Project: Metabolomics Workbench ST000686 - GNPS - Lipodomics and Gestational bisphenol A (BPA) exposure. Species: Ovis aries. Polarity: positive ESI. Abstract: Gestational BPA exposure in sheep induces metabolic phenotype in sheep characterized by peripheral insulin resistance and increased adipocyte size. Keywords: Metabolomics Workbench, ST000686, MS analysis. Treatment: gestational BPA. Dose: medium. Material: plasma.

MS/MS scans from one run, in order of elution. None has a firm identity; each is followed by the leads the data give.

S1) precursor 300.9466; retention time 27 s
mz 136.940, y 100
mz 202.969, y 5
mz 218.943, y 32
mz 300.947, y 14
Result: Reads as inorganic or metal-containing ion. Confidence 0.80.

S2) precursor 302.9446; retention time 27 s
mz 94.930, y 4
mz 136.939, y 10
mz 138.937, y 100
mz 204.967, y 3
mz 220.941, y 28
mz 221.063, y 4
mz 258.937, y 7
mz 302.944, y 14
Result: Reads as inorganic or metal-containing ion. Confidence 0.80.

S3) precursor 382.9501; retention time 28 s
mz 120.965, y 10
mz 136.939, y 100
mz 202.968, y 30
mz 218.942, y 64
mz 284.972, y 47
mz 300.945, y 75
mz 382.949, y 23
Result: Reads as inorganic or metal-containing ion. Confidence 0.80.

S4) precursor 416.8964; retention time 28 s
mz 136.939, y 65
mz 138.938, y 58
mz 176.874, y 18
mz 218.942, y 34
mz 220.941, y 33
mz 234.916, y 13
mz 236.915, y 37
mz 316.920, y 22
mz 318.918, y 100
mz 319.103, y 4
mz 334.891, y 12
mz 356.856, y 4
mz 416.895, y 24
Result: Reads as inorganic or metal-containing ion. Confidence 0.80.

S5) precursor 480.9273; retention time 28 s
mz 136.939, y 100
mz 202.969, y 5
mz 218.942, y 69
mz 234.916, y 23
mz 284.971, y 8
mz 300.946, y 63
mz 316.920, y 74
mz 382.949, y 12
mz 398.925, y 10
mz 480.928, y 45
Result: Reads as inorganic or metal-containing ion. Confidence 0.80.

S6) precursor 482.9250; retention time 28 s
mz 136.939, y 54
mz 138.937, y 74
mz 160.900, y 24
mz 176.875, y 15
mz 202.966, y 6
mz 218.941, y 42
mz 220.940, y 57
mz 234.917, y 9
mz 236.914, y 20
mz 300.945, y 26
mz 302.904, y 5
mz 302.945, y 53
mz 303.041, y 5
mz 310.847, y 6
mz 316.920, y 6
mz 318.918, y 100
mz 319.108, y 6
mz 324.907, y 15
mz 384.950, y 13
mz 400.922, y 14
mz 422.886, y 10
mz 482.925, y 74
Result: Reads as inorganic or metal-containing ion. Confidence 0.80.

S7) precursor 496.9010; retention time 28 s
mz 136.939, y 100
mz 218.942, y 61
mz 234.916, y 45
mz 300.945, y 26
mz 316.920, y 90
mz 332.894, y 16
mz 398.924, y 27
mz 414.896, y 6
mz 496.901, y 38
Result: Reads as inorganic or metal-containing ion. Confidence 0.80.

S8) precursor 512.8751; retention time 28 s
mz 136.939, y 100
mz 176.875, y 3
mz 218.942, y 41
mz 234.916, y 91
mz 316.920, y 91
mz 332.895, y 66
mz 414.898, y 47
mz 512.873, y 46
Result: Reads as inorganic or metal-containing ion. Confidence 0.80.

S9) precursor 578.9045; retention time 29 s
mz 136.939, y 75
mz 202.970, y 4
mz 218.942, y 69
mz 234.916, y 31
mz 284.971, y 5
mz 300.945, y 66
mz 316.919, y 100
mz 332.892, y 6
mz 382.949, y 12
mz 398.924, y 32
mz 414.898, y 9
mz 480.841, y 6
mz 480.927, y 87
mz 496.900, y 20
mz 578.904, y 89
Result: Reads as inorganic or metal-containing ion. Confidence 0.80.

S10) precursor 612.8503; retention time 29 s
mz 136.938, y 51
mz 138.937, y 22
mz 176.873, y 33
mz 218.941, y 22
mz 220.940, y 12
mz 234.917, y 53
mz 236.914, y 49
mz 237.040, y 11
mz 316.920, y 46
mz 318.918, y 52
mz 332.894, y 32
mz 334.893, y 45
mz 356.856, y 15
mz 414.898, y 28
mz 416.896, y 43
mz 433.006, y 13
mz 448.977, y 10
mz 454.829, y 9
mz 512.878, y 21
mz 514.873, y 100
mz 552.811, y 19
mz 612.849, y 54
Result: Reads as inorganic or metal-containing ion. Confidence 0.80.

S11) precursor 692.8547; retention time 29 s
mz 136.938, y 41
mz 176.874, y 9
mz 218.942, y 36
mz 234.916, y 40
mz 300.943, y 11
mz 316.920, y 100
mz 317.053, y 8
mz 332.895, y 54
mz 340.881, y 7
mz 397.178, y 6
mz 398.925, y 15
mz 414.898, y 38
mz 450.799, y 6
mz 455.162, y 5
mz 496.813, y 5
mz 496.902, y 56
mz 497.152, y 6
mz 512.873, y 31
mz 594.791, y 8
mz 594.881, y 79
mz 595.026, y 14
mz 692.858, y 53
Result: Reads as inorganic or metal-containing ion. Confidence 0.80.

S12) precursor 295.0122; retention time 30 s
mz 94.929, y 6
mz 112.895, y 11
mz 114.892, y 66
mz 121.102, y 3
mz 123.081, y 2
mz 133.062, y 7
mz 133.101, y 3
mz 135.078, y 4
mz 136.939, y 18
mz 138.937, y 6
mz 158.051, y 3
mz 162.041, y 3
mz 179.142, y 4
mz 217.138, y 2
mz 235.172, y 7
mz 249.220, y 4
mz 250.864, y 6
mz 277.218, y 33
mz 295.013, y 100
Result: Reads as inorganic or metal-containing ion. Confidence 0.80.

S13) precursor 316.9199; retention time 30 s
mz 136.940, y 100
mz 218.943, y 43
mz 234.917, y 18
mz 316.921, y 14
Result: Probably not a sample metabolite as such: salt cluster ion, C4H9O8PNaK2+. Confidence 0.97.

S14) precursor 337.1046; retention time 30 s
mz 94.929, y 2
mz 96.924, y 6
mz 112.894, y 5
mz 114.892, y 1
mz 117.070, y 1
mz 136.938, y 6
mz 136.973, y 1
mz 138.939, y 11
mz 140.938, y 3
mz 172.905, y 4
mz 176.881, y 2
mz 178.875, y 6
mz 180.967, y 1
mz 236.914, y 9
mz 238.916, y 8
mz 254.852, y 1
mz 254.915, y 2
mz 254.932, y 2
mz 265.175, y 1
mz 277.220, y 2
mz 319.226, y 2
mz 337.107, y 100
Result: Ion formula probably C18H18NaO5+. This ion alone may not settle the call.

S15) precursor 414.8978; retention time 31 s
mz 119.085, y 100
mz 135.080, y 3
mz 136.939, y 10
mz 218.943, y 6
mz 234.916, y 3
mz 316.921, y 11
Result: Reads as inorganic or metal-containing ion. This scan alone may not settle the call. Confidence 0.60.
